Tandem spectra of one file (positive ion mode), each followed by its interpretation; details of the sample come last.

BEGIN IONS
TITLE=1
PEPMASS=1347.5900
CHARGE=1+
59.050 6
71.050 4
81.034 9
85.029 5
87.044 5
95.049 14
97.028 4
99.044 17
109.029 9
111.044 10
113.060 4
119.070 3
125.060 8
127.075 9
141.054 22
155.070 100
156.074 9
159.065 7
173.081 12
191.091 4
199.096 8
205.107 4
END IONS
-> Fragments with one fitting formula: 155.070 C8H11O3+, 127.075 C7H11O2+, 111.044 C6H7O2+, 109.029 C6H5O2+, 99.044 C5H7O2+, 95.049 C6H7O+, 81.034 C5H5O+, 59.050 C3H7O+. RT = 5.1 min

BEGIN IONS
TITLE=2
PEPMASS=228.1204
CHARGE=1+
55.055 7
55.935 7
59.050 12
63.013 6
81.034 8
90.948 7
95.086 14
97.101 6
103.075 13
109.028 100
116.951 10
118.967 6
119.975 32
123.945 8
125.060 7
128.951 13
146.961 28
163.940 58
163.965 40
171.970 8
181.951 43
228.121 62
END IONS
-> Fragments with one fitting formula: 97.101 C7H13+, 59.050 C3H7O+, 55.055 C4H7+. RT = 5.1 min

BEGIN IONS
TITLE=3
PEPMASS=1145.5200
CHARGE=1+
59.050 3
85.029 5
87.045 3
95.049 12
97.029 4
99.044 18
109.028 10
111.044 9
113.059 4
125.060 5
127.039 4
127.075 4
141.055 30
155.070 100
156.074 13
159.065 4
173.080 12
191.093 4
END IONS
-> Fragments with one fitting formula: 155.070 C8H11O3+, 141.055 C7H9O3+, 125.060 C7H9O2+, 95.049 C6H7O+, 85.029 C4H5O2+. RT = 5.2 min

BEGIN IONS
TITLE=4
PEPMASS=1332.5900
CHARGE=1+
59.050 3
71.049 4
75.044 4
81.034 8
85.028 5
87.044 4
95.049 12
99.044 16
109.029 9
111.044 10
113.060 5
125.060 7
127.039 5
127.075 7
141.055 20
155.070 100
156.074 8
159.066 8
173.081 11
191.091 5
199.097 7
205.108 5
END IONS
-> Fragments with one fitting formula: 155.070 C8H11O3+, 109.029 C6H5O2+, 99.044 C5H7O2+, 85.028 C4H5O2+, 81.034 C5H5O+. RT = 5.2 min

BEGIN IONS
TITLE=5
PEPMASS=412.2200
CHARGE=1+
59.050 28 C3H7O+
71.050 6 C4H7O+
75.044 8 C3H7O2+
81.034 22 C5H5O+
85.029 9 C4H5O2+
87.044 23 C4H7O2+
89.060 8 C4H9O2+
95.049 25 C6H7O+
97.028 6 C5H5O2+
99.044 40 C5H7O2+
109.028 26 C6H5O2+
111.044 22 C6H7O2+
113.060 12 C6H9O2+
119.070 23 C5H11O3+
125.060 17 C7H9O2+
127.039 14 C6H7O3+
127.076 8 C7H11O2+
141.055 29 C7H9O3+
155.070 100 C8H11O3+
156.073 8
159.065 5 C7H11O4+
173.081 21 C8H13O4+
END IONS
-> Likely formula C17H30O10 ([M+NH4]+, ion C17H34NO10+). RT = 5.3 min

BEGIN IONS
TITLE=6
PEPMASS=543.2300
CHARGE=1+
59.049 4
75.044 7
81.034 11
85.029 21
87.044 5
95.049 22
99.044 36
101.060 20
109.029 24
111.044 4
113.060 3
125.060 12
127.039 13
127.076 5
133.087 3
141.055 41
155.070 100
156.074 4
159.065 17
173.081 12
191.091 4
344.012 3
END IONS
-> Fragments with one fitting formula: 155.070 C8H11O3+, 125.060 C7H9O2+, 109.029 C6H5O2+, 101.060 C5H9O2+, 99.044 C5H7O2+, 95.049 C6H7O+, 87.044 C4H7O2+, 85.029 C4H5O2+, 81.034 C5H5O+, 75.044 C3H7O2+. Tentative formulas, best first: C23H35N4O11+ (score 0.09, explains 97%). RT = 5.3 min

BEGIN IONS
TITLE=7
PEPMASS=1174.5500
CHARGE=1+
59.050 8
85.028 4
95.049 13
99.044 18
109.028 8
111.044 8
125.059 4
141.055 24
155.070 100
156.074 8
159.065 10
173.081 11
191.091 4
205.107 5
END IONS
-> Fragments with one fitting formula: 155.070 C8H11O3+, 141.055 C7H9O3+, 109.028 C6H5O2+, 59.050 C3H7O+. RT = 5.3 min

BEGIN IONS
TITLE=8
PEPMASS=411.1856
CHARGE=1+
59.050 41 C3H7O+
75.044 7 C3H7O2+
81.034 17 C5H5O+
85.028 23 C4H5O2+
87.044 37 C4H7O2+
89.060 7 C4H9O2+
95.049 20 C6H7O+
97.028 14 C5H5O2+
99.044 47 C5H7O2+
109.029 28 C6H5O2+
111.044 12 C6H7O2+
113.059 13 C6H9O2+
119.070 32 C5H11O3+
125.060 14 C7H9O2+
127.039 13 C6H7O3+
129.055 19 C6H9O3+
141.055 29 C7H9O3+
143.070 6 C7H11O3+
155.070 100 C8H11O3+
173.081 6 C8H13O4+
185.081 7 C9H13O4+
199.096 13 C10H15O4+
END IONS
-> Tentative composition C17H31O11+. RT = 5.3 min

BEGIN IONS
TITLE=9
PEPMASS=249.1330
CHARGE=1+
59.050 100 C3H7O+
71.049 12 C4H7O+
75.044 13 C3H7O2+
81.034 30 C5H5O+
85.028 8 C4H5O2+
87.044 75 C4H7O2+
95.049 18 C6H7O+
97.028 11 C5H5O2+
97.065 9 C6H9O+
99.044 36 C5H7O2+
109.028 14 C6H5O2+
111.044 10 C6H7O2+
113.060 26 C6H9O2+
124.087 8
125.060 12 C7H9O2+
137.059 12 C8H9O2+
141.054 47
143.070 14 C7H11O3+
155.071 9 C8H11O3+
173.082 16 C8H13O4+
226.925 9
226.954 8
END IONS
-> Tentative composition C11H21O6+. RT = 5.3 min

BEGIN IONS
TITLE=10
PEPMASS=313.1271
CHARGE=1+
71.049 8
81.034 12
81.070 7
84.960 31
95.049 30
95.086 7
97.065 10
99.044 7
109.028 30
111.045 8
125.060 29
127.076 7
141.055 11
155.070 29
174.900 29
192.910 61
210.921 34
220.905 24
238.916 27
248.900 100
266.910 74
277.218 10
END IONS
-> Fragments with one fitting formula: 155.070 C8H11O3+, 141.055 C7H9O3+, 127.076 C7H11O2+, 125.060 C7H9O2+, 111.045 C6H7O2+, 109.028 C6H5O2+, 99.044 C5H7O2+, 97.065 C6H9O+, 95.086 C7H11+, 95.049 C6H7O+, 81.070 C6H9+, 81.034 C5H5O+, 71.049 C4H7O+. RT = 5.4 min

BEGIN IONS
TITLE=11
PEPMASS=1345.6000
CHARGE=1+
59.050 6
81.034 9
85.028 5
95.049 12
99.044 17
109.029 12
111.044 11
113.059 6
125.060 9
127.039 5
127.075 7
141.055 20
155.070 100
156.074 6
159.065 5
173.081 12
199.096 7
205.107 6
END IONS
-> Fragments with one fitting formula: 155.070 C8H11O3+, 127.039 C6H7O3+, 111.044 C6H7O2+, 109.029 C6H5O2+, 99.044 C5H7O2+, 95.049 C6H7O+, 85.028 C4H5O2+, 81.034 C5H5O+, 59.050 C3H7O+. RT = 5.4 min

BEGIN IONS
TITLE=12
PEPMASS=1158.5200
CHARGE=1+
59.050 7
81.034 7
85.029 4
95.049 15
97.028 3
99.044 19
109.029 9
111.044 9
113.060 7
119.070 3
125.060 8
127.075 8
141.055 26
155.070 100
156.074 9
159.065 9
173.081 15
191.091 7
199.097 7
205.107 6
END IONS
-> Fragments with one fitting formula: 155.070 C8H11O3+, 141.055 C7H9O3+, 113.060 C6H9O2+, 111.044 C6H7O2+, 109.029 C6H5O2+, 99.044 C5H7O2+, 81.034 C5H5O+, 59.050 C3H7O+. RT = 5.4 min

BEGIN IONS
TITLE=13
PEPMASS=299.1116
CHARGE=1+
67.055 8 C5H7+
69.034 11 C4H5O+
69.070 8 C5H9+
71.050 14 C4H7O+
81.034 100 C5H5O+
81.070 15 C6H9+
91.931 8
93.070 9 C7H9+
95.049 36 C6H7O+
95.085 17 C7H11+
97.029 12 C5H5O2+
97.064 9 C6H9O+
99.044 16 C5H7O2+
109.028 93 C6H5O2+
109.101 14 C8H13+
111.044 44 C6H7O2+
113.059 16 C6H9O2+
121.101 11 C9H13+
135.044 12 C8H7O2+
137.059 10 C8H9O2+
141.055 38 C7H9O3+
155.071 10 C8H11O3+
END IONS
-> Tentative composition C14H19O7+. RT = 5.4 min

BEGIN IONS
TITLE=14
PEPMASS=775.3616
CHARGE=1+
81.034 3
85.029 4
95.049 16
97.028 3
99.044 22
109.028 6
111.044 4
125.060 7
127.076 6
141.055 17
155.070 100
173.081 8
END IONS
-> Fragments with one fitting formula: 155.070 C8H11O3+, 141.055 C7H9O3+, 127.076 C7H11O2+, 109.028 C6H5O2+. RT = 5.4 min

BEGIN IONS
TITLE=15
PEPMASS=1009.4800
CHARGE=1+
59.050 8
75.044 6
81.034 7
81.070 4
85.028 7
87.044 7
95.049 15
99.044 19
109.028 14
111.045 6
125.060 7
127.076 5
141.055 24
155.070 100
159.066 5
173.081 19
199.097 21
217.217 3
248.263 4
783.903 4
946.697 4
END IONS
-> Fragments with one fitting formula: 155.070 C8H11O3+, 125.060 C7H9O2+, 111.045 C6H7O2+, 99.044 C5H7O2+, 95.049 C6H7O+, 87.044 C4H7O2+, 85.028 C4H5O2+, 81.034 C5H5O+, 75.044 C3H7O2+, 59.050 C3H7O+. RT = 5.4 min

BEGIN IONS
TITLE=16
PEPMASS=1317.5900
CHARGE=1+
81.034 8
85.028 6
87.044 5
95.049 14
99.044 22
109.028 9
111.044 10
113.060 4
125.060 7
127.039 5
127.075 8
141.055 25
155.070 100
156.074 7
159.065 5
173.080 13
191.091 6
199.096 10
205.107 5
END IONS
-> Fragments with one fitting formula: 155.070 C8H11O3+, 141.055 C7H9O3+, 127.039 C6H7O3+, 125.060 C7H9O2+, 111.044 C6H7O2+, 109.028 C6H5O2+, 99.044 C5H7O2+, 95.049 C6H7O+, 85.028 C4H5O2+, 81.034 C5H5O+. RT = 5.5 min

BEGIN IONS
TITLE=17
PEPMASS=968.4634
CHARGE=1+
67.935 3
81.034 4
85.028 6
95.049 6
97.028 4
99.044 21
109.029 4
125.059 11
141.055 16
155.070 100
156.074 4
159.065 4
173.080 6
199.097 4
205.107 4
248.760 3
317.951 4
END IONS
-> Fragments with one fitting formula: 95.049 C6H7O+, 85.028 C4H5O2+. RT = 5.6 min

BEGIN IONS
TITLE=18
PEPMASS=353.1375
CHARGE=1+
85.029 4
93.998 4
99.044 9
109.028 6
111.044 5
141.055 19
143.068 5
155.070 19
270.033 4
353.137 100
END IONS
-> Fragments with one fitting formula: 155.070 C8H11O3+, 141.055 C7H9O3+, 111.044 C6H7O2+, 109.028 C6H5O2+, 99.044 C5H7O2+, 85.029 C4H5O2+. RT = 5.7 min

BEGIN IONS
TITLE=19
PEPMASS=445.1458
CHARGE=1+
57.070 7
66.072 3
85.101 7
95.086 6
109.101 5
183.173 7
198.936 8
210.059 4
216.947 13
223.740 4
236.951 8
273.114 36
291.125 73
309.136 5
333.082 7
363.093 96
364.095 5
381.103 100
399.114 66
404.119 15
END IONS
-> Fragments with one fitting formula: 95.086 C7H11+, 85.101 C6H13+, 57.070 C4H9+. RT = 5.7 min

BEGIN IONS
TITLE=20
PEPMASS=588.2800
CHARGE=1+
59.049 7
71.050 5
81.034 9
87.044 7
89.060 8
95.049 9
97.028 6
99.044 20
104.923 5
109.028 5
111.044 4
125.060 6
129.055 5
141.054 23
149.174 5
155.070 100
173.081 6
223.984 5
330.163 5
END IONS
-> Tentative formulas, best first: C31H42NO10+ (score 0.69, explains 85%). The first would be C31H38O10 as [M+NH4]+. Assuming C31H42NO10+: peaks explained: 173.081 C8H13O4+, 155.070 C8H11O3+, 141.054 C7H9O3+, 129.055 C6H9O3+, 125.060 C7H9O2+, 111.044 C6H7O2+, 109.028 C6H5O2+, 99.044 C5H7O2+, 97.028 C5H5O2+, 95.049 C6H7O+, 89.060 C4H9O2+, 87.044 C4H7O2+, 81.034 C5H5O+, 71.050 C4H7O+, 59.049 C3H7O+. RT = 5.7 min

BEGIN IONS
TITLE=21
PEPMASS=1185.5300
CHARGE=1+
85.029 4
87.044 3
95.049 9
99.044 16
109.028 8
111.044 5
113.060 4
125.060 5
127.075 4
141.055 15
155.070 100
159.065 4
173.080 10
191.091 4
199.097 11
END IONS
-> Fragments with one fitting formula: 155.070 C8H11O3+, 141.055 C7H9O3+, 95.049 C6H7O+. RT = 5.8 min

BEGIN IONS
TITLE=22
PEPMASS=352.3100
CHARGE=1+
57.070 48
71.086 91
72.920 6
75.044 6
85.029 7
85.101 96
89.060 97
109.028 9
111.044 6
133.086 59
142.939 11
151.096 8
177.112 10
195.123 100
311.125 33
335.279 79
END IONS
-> Fragments with one fitting formula: 109.028 C6H5O2+, 89.060 C4H9O2+, 85.101 C6H13+, 85.029 C4H5O2+, 75.044 C3H7O2+, 71.086 C5H11+, 57.070 C4H9+. Possible markers: 89.060 (polyethylene glycol unit). RT = 5.8 min

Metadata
Organism: Homo sapiens
Mass spectrometer: Q Exactive
Preparation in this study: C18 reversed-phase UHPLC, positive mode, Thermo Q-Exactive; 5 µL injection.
Sample: method: C18 reversed-phase, positive mode, Q Exactive; time: 10:00
Title: SEED - - part 1 Jan 2018
